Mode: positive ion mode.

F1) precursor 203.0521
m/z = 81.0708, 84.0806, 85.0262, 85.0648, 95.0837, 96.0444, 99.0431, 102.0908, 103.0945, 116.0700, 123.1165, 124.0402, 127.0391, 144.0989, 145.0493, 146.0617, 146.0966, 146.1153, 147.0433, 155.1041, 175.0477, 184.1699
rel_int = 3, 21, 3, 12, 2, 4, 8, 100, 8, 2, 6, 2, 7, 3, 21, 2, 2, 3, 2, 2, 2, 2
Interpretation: No confident formula. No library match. Observed at 0.2 min.

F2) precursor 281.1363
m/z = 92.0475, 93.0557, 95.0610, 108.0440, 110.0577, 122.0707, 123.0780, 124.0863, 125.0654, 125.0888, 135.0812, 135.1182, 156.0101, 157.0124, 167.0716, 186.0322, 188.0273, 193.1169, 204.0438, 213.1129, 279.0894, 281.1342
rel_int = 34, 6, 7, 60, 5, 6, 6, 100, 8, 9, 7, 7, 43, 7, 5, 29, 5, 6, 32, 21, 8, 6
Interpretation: By mass alone: 124.0863 C6H10N3+, 122.0707 C6H8N3+, 108.0440 C6H6NO+. No confident formula. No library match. Observed at 2.3 min.

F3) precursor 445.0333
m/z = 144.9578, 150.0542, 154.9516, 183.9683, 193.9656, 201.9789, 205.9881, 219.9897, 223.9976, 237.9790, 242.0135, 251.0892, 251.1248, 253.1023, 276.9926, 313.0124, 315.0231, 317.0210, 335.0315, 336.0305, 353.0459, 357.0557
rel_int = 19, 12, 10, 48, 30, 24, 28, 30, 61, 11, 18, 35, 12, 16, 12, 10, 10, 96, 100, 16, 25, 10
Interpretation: Ranked ion formulas (unconfirmed): C14H18N2NaO9S2+ 0.16. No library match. Observed at 2.5 min.

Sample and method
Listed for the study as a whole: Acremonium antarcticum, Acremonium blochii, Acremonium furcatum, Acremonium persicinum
MS platform: impact HD
Study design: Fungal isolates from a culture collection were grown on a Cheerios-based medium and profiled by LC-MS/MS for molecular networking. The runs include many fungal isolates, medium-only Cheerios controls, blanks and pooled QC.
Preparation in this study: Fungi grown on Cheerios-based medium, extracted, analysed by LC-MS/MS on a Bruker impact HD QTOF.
Method: LC-MS/MS, Bruker impact HD
Medium: Cheerios-based medium
Project: Metabolomic fungi samples grown on a Cheerios-based medium
Repository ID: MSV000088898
